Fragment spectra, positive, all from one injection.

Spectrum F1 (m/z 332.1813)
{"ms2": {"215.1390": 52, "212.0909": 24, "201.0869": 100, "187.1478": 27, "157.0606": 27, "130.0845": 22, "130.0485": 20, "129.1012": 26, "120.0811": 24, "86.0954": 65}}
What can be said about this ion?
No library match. Ranked ion formulas (unconfirmed): C14H26N3O6+ (73% of fragment height). Neutral losses: C8H13NO5 to 129.1012. Fragments with one fitting formula: 120.0811 C8H10N+, 86.0954 C5H12N+. Often a marker: 120.0811 (phenylalanine immonium), 86.0954 (leucine or isoleucine immonium); isomers are possible. Eluted at 39 s.

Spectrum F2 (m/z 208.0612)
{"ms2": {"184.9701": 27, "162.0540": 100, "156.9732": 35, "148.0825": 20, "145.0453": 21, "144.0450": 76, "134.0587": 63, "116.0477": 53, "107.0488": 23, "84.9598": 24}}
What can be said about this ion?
Ion formula C10H10NO4+; adduct and structure open. Some main peaks are unassigned, so the spectrum may be mixed. Eluted at 135 s.

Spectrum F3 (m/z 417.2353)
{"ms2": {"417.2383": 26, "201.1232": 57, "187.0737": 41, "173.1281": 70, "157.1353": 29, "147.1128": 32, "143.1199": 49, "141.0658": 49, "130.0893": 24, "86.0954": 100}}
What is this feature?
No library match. No confident formula. Fragments with one fitting formula: 86.0954 C5H12N+. Often a marker: 86.0954 (leucine or isoleucine immonium); isomers are possible. Eluted at 158 s.

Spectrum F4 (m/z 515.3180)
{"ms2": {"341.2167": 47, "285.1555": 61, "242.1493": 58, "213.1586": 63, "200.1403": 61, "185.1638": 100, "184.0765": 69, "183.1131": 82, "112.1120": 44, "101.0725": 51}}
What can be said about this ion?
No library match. No confident formula. Fragments with one fitting formula: 112.1120 C7H14N+. Eluted at 164 s.

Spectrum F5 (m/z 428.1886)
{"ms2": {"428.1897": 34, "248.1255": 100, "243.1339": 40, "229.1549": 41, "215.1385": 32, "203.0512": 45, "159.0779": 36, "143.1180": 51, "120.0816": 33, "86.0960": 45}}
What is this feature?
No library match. No confident formula. Neutral losses: C6H12O6 to 248.1255. Fragments with one fitting formula: 120.0816 C8H10N+, 86.0960 C5H12N+. Often a marker: 120.0816 (phenylalanine immonium); isomers are possible. Eluted at 174 s.

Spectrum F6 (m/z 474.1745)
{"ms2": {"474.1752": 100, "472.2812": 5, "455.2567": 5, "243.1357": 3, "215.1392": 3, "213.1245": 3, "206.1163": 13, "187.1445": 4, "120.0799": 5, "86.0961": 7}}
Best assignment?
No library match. No confident formula. Fragments with one fitting formula: 86.0961 C5H12N+. Often a marker: 86.0961 (leucine or isoleucine immonium); isomers are possible. Eluted at 195 s.

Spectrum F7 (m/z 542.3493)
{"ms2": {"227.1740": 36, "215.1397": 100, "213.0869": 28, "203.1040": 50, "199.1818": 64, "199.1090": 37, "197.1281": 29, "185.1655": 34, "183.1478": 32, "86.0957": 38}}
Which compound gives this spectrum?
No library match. No confident formula. Fragments with one fitting formula: 86.0957 C5H12N+. Often a marker: 86.0957 (leucine or isoleucine immonium); isomers are possible. Eluted at 198 s.

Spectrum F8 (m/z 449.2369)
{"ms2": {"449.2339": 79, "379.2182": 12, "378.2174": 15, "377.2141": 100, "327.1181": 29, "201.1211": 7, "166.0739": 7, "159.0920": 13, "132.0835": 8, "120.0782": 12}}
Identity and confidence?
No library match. No confident formula. Eluted at 217 s.

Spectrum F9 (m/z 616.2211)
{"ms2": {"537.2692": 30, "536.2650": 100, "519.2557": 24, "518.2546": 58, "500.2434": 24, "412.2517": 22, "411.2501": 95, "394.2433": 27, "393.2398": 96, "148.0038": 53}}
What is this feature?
Ion formula probably C26H43NNaO10S2+. (p = 0.52). Eluted at 231 s.

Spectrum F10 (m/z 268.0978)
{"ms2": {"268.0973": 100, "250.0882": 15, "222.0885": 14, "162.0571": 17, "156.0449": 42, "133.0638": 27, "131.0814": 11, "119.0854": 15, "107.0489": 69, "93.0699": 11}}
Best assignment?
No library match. No confident formula. Neutral losses: H2O to 250.0882. Fragments with one fitting formula: 119.0854 C9H11+, 93.0699 C7H9+. Eluted at 240 s.

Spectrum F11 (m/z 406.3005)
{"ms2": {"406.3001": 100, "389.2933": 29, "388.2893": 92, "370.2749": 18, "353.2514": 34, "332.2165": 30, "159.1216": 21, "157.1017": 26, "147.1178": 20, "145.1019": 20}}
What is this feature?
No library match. Ranked ion formulas (unconfirmed): C21H44NO4S+ (69% of fragment height). Neutral losses: H2O to 388.2893. Fragments with one fitting formula: 157.1017 C12H13+, 147.1178 C11H15+, 145.1019 C11H13+. Eluted at 252 s.

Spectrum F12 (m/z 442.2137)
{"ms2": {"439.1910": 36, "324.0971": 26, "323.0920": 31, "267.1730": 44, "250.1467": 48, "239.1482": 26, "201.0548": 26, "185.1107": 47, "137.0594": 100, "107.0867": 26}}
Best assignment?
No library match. No confident formula. Fragments with one fitting formula: 107.0867 C8H11+. Eluted at 260 s.

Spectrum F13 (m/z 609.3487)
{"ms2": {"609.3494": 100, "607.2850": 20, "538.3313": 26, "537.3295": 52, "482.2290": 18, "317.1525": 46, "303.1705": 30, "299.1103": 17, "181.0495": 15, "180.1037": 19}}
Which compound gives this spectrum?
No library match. No confident formula. Eluted at 263 s.

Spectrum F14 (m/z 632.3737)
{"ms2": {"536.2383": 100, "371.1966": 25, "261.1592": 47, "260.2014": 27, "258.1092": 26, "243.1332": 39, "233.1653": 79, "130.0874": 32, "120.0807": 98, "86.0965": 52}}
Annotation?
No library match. No confident formula. Fragments with one fitting formula: 130.0874 C6H12NO2+, 120.0807 C8H10N+, 86.0965 C5H12N+. Often a marker: 120.0807 (phenylalanine immonium), 86.0965 (leucine or isoleucine immonium); isomers are possible. Eluted at 266 s.

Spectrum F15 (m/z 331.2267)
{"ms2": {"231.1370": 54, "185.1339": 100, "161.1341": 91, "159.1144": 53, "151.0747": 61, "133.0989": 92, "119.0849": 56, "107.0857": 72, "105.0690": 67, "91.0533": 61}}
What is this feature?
Assigned ions: 185.1339 C14H17+, 107.0857 C8H11+. Ion formula C21H31O3+; adduct and structure open. Eluted at 270 s.

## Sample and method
Organism or sample type: Mus musculus
Acquired on: maXis
Material: feces
Treatment: pHMO in drinking water
Method: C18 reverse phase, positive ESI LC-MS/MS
Treatment stage: Treatment
Time: day of treatment: d1
MassIVE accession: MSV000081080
